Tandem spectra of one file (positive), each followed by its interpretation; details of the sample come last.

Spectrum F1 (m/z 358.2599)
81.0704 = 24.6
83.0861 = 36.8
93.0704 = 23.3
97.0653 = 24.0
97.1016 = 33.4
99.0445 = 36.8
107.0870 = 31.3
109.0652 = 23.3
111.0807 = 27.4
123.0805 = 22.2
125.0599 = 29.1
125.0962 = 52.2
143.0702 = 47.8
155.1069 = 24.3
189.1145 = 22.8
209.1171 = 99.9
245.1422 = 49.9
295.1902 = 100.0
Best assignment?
Best ion formula, uncertain: C19H36NO5+. A better scan would help confirm this. It comes off at 3.4 min.
Fragment ions: 81.0704 C6H9+; 83.0861 C6H11+; 93.0704 C7H9+; 97.0653 C6H9O+; 97.1016 C7H13+; 99.0445 C5H7O2+; 109.0652 C7H9O+; 111.0807 C7H11O+; 123.0805 C8H11O+; 125.0599 C7H9O2+; 125.0962 C8H13O+; 143.0702 C7H11O3+; 155.1069 C9H15O2+; 189.1145 C12H15NO+•; 295.1902 C17H27O4+ loss of C2H9NO

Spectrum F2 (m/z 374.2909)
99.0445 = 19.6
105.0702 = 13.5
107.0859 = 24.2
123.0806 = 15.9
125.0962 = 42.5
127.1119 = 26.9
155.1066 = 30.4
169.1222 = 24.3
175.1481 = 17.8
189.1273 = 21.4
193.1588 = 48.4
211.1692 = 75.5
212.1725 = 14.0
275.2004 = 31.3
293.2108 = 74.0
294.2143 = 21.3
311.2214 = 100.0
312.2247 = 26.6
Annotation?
Best ion formula, uncertain: C20H40NO5+. A better scan would help confirm this. It comes off at 3.4 min.
Fragment ions: 99.0445 C5H7O2+; 105.0702 C8H9+; 107.0859 C8H11+; 123.0806 C8H11O+; 125.0962 C8H13O+; 127.1119 C8H15O+; 155.1066 C9H15O2+; 169.1222 C10H17O2+; 175.1481 C13H19+; 189.1273 C13H17O+; 193.1588 C13H21O+; 211.1692 C13H23O2+; 275.2004 C18H27O2+ loss of C2H13NO3; 293.2108 C18H29O3+ loss of C2H11NO2; 311.2214 C18H31O4+ loss of C2H9NO

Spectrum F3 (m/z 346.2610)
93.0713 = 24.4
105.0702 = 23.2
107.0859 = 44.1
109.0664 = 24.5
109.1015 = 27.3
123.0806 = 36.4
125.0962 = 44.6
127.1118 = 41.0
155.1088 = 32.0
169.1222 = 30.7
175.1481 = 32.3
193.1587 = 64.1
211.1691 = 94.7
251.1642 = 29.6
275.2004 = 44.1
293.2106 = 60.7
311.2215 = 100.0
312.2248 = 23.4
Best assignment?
C18H36NO5+; most likely C18H32O5 as [M+NH4]+. No structure assigned. It comes off at 3.4 min.
Fragment ions: 105.0702 C8H9+; 107.0859 C8H11+; 109.1015 C8H13+; 123.0806 C8H11O+; 125.0962 C8H13O+; 127.1118 C8H15O+; 169.1222 C10H17O2+; 175.1481 C13H19+; 211.1691 C13H23O2+; 251.1642 C15H23O3+ loss of C3H13NO2; 275.2004 C18H27O2+ loss of H9NO3; 293.2106 C18H29O3+ loss of 2 H2O + NH3; 311.2215 C18H31O4+ loss of H2O + NH3

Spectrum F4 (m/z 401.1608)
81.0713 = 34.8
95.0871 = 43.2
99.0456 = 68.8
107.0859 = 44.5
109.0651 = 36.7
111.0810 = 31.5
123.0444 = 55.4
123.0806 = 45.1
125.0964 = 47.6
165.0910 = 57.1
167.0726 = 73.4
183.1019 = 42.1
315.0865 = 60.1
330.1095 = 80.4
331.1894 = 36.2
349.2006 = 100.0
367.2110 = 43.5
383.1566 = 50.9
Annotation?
Best ion formula, uncertain: C22H25O7+. It comes off at 3.4 min.
Fragment ions: 107.0859 C8H11+; 109.0651 C7H9O+; 111.0810 C7H11O+; 123.0444 C7H7O2+; 123.0806 C8H11O+; 125.0964 C8H13O+; 165.0910 C10H13O2+; 183.1019 C10H15O3+; 315.0865 C17H15O6+ loss of C5H10O; 330.1095 C18H18O6+•

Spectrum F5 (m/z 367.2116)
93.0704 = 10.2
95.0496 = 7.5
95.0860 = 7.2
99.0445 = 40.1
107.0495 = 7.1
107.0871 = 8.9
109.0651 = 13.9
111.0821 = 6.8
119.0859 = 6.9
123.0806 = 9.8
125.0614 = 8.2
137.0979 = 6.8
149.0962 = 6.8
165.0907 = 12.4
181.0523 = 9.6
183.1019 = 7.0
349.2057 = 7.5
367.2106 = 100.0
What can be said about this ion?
Best ion formula, uncertain: C20H31O6+. It comes off at 3.4 min.
Fragment ions: 93.0704 C7H9+; 95.0496 C6H7O+; 95.0860 C7H11+; 99.0445 C5H7O2+; 107.0495 C7H7O+; 109.0651 C7H9O+; 119.0859 C9H11+; 123.0806 C8H11O+; 149.0962 C10H13O+; 165.0907 C10H13O2+; 183.1019 C10H15O3+; 367.2106 C20H31O6+ precursor

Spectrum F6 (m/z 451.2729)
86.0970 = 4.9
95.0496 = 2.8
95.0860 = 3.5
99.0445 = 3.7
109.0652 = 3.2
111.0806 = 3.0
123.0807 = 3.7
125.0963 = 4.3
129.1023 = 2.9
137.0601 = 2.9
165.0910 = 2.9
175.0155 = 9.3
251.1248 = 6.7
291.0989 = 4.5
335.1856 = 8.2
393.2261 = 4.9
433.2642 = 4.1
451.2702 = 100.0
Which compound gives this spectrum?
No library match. No formula scored well. Losses from the precursor: H2O to 433.2642. Low-mass fragments fit 129.1023 C6H13N2O+, 125.0963 C8H13O+, 123.0807 C8H11O+, 111.0806 C7H11O+, 109.0652 C7H9O+, 99.0445 C5H7O2+, 95.0860 C7H11+, 95.0496 C6H7O+, 86.0970 C5H12N+. Commonly read as 86.0970 (leucine or isoleucine immonium), though other structures fit. It comes off at 3.4 min.

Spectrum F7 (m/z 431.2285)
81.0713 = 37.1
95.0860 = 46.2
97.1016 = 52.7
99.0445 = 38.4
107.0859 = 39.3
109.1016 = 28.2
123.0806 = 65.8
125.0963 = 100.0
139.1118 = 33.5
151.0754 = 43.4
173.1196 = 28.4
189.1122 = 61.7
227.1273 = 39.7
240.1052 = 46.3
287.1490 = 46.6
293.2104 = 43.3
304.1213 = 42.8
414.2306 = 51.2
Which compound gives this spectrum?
Best ion formula, uncertain: C21H35O9+. It comes off at 3.4 min.
Fragment ions: 95.0860 C7H11+; 97.1016 C7H13+; 99.0445 C5H7O2+; 107.0859 C8H11+; 109.1016 C8H13+; 123.0806 C8H11O+; 125.0963 C8H13O+; 139.1118 C9H15O+; 151.0754 C9H11O2+; 189.1122 C9H17O4+; 227.1273 C12H19O4+; 287.1490 C14H23O6+; 293.2104 C18H29O3+

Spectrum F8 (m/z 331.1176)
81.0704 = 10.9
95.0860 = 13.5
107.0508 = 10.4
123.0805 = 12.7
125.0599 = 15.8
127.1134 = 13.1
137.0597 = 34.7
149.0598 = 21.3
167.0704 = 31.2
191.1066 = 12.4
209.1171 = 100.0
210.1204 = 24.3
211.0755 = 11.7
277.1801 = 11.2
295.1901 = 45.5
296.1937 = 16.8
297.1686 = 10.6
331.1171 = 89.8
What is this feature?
Ion formula C18H19O6+; adduct and structure open. A better scan would help confirm this. It comes off at 3.5 min.

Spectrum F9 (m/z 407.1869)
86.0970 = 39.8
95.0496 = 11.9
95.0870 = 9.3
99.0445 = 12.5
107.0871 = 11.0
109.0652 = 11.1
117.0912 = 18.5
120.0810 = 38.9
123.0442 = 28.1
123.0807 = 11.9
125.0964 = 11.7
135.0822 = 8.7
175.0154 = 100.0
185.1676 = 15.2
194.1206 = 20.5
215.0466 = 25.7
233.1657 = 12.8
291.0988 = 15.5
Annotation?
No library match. No formula scored well. Low-mass fragments fit 125.0964 C8H13O+, 123.0807 C8H11O+, 123.0442 C7H7O2+, 120.0810 C8H10N+, 117.0912 C6H13O2+, 109.0652 C7H9O+, 99.0445 C5H7O2+, 95.0496 C6H7O+, 86.0970 C5H12N+. Commonly read as 120.0810 (phenylalanine immonium), 86.0970 (leucine or isoleucine immonium), though other structures fit. It comes off at 3.5 min.

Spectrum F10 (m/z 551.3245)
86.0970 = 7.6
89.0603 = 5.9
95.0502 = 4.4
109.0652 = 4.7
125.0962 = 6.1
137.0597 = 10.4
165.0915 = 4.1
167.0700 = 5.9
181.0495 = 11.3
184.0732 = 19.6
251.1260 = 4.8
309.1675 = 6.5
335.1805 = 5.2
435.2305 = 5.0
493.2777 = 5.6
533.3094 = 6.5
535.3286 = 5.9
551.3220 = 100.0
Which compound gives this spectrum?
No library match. No formula scored well. Low-mass fragments fit 125.0962 C8H13O+, 109.0652 C7H9O+, 89.0603 C4H9O2+, 86.0970 C5H12N+. Commonly read as 89.0603 (polyethylene glycol unit), though other structures fit. It comes off at 3.5 min.

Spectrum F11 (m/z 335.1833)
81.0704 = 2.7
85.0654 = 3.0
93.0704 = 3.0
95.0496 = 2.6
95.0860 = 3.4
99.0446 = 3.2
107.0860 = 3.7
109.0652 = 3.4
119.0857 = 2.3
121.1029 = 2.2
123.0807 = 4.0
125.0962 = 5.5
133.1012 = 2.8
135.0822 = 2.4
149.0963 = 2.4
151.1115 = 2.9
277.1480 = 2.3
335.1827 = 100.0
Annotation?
C17H28NaO5+; most likely C17H28O5 as [M+Na]+. No structure assigned. A better scan would help confirm this. It comes off at 3.5 min.
Fragment ions: 81.0704 C6H9+; 85.0654 C5H9O+; 93.0704 C7H9+; 95.0496 C6H7O+; 95.0860 C7H11+; 99.0446 C5H7O2+; 107.0860 C8H11+; 109.0652 C7H9O+; 119.0857 C9H11+; 123.0807 C8H11O+; 125.0962 C8H13O+; 133.1012 C10H13+; 149.0963 C10H13O+; 151.1115 C10H15O+; 335.1827 C17H28NaO5+ precursor

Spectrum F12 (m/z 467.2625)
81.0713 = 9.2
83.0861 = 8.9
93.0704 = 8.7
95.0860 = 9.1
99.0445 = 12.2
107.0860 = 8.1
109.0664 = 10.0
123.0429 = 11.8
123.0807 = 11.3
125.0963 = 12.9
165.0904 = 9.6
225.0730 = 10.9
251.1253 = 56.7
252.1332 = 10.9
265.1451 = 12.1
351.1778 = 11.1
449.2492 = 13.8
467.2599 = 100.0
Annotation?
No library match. No formula scored well. Low-mass fragments fit 125.0963 C8H13O+, 123.0807 C8H11O+, 107.0860 C8H11+, 99.0445 C5H7O2+, 95.0860 C7H11+, 93.0704 C7H9+, 83.0861 C6H11+. It comes off at 3.5 min.

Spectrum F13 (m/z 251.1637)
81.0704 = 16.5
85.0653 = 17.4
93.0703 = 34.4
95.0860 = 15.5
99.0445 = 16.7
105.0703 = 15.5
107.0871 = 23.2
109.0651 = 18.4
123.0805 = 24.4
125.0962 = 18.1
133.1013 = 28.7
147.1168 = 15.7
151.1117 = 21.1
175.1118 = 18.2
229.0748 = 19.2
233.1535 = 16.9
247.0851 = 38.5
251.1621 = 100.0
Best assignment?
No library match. No formula scored well. Losses from the precursor: H2O to 233.1535. Low-mass fragments fit 147.1168 C11H15+, 133.1013 C10H13+, 125.0962 C8H13O+, 123.0805 C8H11O+, 109.0651 C7H9O+, 105.0703 C8H9+, 99.0445 C5H7O2+, 95.0860 C7H11+, 93.0703 C7H9+, 85.0653 C5H9O+, 81.0704 C6H9+. It comes off at 3.5 min.

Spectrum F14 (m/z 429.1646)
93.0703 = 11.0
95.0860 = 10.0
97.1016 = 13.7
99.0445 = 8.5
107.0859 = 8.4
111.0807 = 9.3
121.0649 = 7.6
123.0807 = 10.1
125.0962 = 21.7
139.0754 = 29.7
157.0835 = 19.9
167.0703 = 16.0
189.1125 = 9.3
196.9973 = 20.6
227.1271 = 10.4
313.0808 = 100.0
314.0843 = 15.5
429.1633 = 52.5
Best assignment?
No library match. No formula scored well. Low-mass fragments fit 125.0962 C8H13O+, 123.0807 C8H11O+, 121.0649 C8H9O+, 111.0807 C7H11O+, 107.0859 C8H11+, 99.0445 C5H7O2+, 97.1016 C7H13+, 95.0860 C7H11+, 93.0703 C7H9+. It comes off at 3.5 min.

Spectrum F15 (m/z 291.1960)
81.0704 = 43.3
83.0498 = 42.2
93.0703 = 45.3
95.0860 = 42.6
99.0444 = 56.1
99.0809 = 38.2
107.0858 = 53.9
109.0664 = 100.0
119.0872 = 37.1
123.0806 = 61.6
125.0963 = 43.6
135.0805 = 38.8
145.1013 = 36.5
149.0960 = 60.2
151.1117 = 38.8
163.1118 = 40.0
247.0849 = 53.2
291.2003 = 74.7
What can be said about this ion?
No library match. No formula scored well. Low-mass fragments fit 145.1013 C11H13+, 135.0805 C9H11O+, 125.0963 C8H13O+, 123.0806 C8H11O+, 107.0858 C8H11+, 99.0809 C6H11O+, 99.0444 C5H7O2+, 95.0860 C7H11+, 93.0703 C7H9+, 83.0498 C5H7O+, 81.0704 C6H9+. It comes off at 3.5 min.

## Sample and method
Listed for the study as a whole: Homo sapiens, environmental samples
Mass spectrometer: Orbitrap (Q-Exactive)
Study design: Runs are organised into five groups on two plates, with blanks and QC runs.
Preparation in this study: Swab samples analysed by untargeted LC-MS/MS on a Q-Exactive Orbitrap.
Material: swab
